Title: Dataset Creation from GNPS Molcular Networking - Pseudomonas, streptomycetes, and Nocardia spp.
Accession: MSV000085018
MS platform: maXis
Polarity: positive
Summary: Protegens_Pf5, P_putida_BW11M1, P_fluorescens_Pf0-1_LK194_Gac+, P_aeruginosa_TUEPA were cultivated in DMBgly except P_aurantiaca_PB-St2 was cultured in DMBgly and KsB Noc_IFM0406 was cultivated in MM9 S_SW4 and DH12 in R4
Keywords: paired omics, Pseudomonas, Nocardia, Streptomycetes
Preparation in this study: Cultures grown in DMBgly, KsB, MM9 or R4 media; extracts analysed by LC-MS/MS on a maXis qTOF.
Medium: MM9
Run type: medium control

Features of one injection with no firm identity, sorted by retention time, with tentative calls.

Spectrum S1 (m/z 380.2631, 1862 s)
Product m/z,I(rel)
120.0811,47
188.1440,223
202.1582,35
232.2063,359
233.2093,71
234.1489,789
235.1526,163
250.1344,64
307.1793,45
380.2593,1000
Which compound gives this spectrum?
Small ions: 120.0811 C8H10N+. Candidate ion formulas, none certain: C25H34NO2+ (54% of fragment height).

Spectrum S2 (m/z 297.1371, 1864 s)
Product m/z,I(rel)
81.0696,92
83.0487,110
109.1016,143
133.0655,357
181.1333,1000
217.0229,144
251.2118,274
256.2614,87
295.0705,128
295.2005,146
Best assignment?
Small ions: 109.1016 C8H13+, 81.0696 C6H9+. Candidate ion formulas, none certain: C16H17N4O2+ (44% of fragment height).

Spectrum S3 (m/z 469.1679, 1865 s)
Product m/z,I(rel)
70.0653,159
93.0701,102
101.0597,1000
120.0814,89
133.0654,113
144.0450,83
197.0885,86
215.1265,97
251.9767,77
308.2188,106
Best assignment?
Small ions: 120.0814 C8H10N+, 101.0597 C5H9O2+, 93.0701 C7H9+, 70.0653 C4H8N+. Possible markers: 70.0653 (proline immonium).

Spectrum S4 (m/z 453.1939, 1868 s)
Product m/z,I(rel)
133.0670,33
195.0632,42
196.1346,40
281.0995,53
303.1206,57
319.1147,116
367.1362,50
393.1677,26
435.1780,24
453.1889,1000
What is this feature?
Mass differences fit C2H4O2 to 393.1677.

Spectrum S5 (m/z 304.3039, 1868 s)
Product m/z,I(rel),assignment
206.1912,360,C14H24N+
217.1945,254,C16H25+
232.2069,510,C16H26N+
233.2127,163,
246.2229,180,C17H28N+
248.2386,136,
274.2545,136,
275.2617,130,C19H33N+•
302.2838,249,
304.3004,1000,C21H38N+ (precursor)
Best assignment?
Ion formula probably C21H38N+. This scan alone may not settle the call.

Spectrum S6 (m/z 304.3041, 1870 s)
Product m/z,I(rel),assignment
178.1596,140,C12H20N+
192.1747,198,C13H22N+
194.1908,136,C13H24N+
206.1906,374,C14H24N+
217.1951,226,C16H25+
232.2065,451,C16H26N+
234.2212,152,C16H28N+
274.2528,159,C19H32N+
302.2854,231,
304.3010,1000,C21H38N+ (precursor)
What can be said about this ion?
Ion formula probably C21H38N+. This scan alone may not settle the call.

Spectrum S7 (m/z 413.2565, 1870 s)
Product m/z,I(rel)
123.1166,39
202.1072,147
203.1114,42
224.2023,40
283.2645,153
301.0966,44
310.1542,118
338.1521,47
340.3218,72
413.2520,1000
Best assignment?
Small ions: 123.1166 C9H15+.

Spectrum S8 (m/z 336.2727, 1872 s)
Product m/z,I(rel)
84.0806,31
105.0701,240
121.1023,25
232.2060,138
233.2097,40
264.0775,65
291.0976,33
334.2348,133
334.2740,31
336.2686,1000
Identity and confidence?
Small ions: 105.0701 C8H9+, 84.0806 C5H10N+.

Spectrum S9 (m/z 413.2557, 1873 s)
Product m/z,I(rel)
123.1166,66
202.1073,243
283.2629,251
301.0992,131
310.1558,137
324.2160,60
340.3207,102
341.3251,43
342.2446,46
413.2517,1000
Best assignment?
Small ions: 123.1166 C9H15+.

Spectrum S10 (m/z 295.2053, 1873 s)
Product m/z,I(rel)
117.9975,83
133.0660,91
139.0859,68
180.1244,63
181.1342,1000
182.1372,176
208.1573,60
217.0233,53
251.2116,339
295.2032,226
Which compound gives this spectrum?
Candidate ion formulas, none certain: C16H27N2O3+ (47% of fragment height). The first would be C16H26N2O3 as [M+H]+. Assuming C16H27N2O3+: assigned ions: 251.2116 C15H27N2O+, 181.1342 C10H17N2O+, 139.0859 C7H11N2O+.

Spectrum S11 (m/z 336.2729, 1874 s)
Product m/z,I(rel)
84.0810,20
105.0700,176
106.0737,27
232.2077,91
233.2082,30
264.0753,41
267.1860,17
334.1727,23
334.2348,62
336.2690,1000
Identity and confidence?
Small ions: 105.0700 C8H9+, 84.0810 C5H10N+.

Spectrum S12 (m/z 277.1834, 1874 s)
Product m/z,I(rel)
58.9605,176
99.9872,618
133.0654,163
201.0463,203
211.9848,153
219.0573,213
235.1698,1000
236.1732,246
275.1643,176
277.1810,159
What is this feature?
Mass differences fit C2H2O to 235.1698.

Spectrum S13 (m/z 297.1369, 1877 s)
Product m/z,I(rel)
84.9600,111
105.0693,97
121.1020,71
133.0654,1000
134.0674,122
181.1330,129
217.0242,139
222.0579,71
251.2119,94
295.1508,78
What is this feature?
Unassigned.

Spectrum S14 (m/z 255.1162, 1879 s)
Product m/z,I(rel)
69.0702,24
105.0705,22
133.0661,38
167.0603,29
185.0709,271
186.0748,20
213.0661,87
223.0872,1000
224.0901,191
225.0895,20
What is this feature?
Mass differences fit CH4O to 223.0872. Candidate ion formulas, none certain: C15H15N2O2+ (62% of fragment height).

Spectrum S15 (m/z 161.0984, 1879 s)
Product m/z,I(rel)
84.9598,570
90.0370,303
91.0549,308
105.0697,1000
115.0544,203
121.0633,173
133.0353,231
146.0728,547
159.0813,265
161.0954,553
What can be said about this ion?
Ion formula probably C11H13O+. This scan alone may not settle the call.

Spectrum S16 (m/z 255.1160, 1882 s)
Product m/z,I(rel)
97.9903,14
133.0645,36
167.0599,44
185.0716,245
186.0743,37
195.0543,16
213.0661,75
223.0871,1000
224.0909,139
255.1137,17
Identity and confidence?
Mass differences fit CH4O to 223.0871. Candidate ion formulas, none certain: C15H15N2O2+ (69% of fragment height). The first would be C15H14N2O2 as [M+H]+. Assuming C15H15N2O2+: main product ions: 223.0871 C14H11N2O+, 213.0661 C12H9N2O2+, 185.0716 C11H9N2O+, 167.0599 C11H7N2+.

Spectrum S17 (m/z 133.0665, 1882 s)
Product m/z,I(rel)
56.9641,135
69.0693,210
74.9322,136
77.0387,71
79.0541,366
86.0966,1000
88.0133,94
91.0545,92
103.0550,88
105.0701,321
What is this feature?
Mass differences fit CO to 105.0701. Small ions: 105.0701 C8H9+, 103.0550 C8H7+, 91.0545 C7H7+, 86.0966 C5H12N+, 79.0541 C6H7+, 77.0387 C6H5+. Possible markers: 86.0966 (leucine or isoleucine immonium).

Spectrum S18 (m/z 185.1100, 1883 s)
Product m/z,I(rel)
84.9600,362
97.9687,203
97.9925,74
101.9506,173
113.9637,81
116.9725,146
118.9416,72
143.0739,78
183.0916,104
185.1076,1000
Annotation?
No confident match or formula.

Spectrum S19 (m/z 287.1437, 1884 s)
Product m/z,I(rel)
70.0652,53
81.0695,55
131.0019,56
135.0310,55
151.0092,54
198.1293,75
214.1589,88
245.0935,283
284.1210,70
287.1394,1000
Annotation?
Mass differences fit C3H6 to 245.0935. Small ions: 81.0695 C6H9+, 70.0652 C4H8N+. Possible markers: 70.0652 (proline immonium).

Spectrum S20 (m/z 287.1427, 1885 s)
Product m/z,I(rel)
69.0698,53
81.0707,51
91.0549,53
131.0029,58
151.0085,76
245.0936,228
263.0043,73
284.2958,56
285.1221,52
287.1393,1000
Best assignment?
Mass differences fit C3H6 to 245.0936. Small ions: 91.0549 C7H7+, 69.0698 C5H9+. Possible markers: 91.0549 (benzyl or tropylium).

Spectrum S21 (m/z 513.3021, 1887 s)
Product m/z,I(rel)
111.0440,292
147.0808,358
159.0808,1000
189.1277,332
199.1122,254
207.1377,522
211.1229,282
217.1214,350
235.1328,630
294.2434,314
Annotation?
Small ions: 111.0440 C6H7O2+.

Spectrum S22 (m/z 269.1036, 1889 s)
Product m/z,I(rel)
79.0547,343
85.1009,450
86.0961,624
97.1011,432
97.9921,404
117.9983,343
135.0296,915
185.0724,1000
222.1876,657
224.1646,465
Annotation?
Small ions: 97.1011 C7H13+, 86.0961 C5H12N+, 85.1009 C6H13+, 79.0547 C6H7+. Possible markers: 86.0961 (leucine or isoleucine immonium).

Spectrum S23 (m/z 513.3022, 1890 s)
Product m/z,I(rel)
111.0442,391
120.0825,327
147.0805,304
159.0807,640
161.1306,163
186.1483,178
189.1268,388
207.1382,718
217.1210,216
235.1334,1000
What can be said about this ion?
Small ions: 111.0442 C6H7O2+.

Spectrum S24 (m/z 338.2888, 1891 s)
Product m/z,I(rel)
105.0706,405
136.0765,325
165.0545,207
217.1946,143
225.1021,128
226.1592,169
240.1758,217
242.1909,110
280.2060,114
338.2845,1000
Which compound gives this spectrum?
Small ions: 136.0765 C8H10NO+, 105.0706 C8H9+. Possible markers: 136.0765 (tyrosine immonium).

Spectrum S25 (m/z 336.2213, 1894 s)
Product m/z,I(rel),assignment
105.0702,214,C8H9+
123.0447,82,C7H7O2+
136.0761,1000,C8H10NO+
137.0792,111,
165.0552,479,C9H9O3+
166.0582,102,
182.0813,381,C9H12NO3+
217.1956,108,C16H25+
218.1915,108,C15H24N+
240.1756,215,C17H22N+
What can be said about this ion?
[M+H]+ of C19H29NO4; probably C10:0 N-Acyl Tyrosine, CCCCCCCCCC(=O)NC(Cc1ccc(O)cc1)C(=O)O or a near isomer. Class: Carboxylic acids and derivatives.
Possible structures for C19H29NO4 [M+H]+ (probability): C10:0 N-Acyl Tyrosine, CCCCCCCCCC(=O)NC(Cc1ccc(O)cc1)C(=O)O (33%); not listed (67%)

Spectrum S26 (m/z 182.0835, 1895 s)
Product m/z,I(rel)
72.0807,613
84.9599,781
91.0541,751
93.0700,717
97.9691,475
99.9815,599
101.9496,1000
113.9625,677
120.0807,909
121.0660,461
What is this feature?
Ion formula probably C9H12NO3+. Possibly formed in the source. Much of the strong signal is not assigned to this ion.

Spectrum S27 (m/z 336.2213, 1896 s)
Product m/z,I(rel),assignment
71.0854,84,C5H11+ from *CCCCC
95.0854,60,C7H11+
105.0700,120,C8H9+
123.0440,72,C7H7O2+
136.0760,1000,C8H10NO+ tyrosine immonium
137.0787,94,
147.0450,61,C9H7O2+
165.0549,496,C9H9O3+ from *C(Cc1ccc(O)cc1)C(=O)O
182.0813,316,C9H12NO3+ from *NC(Cc1ccc(O)cc1)C(=O)O
240.1757,113,C17H22N+
Identity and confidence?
[M+H]+ of C19H29NO4, probably C10:0 N-Acyl Tyrosine, CCCCCCCCCC(=O)NC(Cc1ccc(O)cc1)C(=O)O. Class: Carboxylic acids and derivatives.
Possible structures for C19H29NO4 [M+H]+ (probability): C10:0 N-Acyl Tyrosine, CCCCCCCCCC(=O)NC(Cc1ccc(O)cc1)C(=O)O (73%); not listed (27%)

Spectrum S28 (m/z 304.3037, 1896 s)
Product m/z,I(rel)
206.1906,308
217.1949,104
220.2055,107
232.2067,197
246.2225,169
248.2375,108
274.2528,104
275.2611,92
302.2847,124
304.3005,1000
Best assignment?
Mass differences fit C4H8 to 248.2375. Candidate ion formulas, none certain: C21H38N+ (76% of fragment height).

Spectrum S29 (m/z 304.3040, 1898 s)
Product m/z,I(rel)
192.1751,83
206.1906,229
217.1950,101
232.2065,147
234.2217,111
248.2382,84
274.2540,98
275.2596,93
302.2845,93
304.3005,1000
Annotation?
Mass differences fit C4H8 to 248.2382. Candidate ion formulas, none certain: C21H38N+ (64% of fragment height).

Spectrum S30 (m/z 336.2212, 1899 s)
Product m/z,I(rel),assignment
71.0855,81,C5H11+ from *CCCCC
81.0694,60,C6H9+
85.1011,82,C6H13+ from *CCCCCC
95.0857,57,C7H11+
119.0495,55,C8H7O+
123.0442,72,C7H7O2+
136.0761,1000,C8H10NO+ tyrosine immonium
137.0796,86,
165.0550,592,C9H9O3+ from *C(Cc1ccc(O)cc1)C(=O)O
182.0816,330,C9H12NO3+ from *NC(Cc1ccc(O)cc1)C(=O)O
Annotation?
[M+H]+ of C19H29NO4, probably C10:0 N-Acyl Tyrosine, CCCCCCCCCC(=O)NC(Cc1ccc(O)cc1)C(=O)O. Class: Carboxylic acids and derivatives.
Possible structures for C19H29NO4 [M+H]+ (probability): C10:0 N-Acyl Tyrosine, CCCCCCCCCC(=O)NC(Cc1ccc(O)cc1)C(=O)O (74%); not listed (26%)
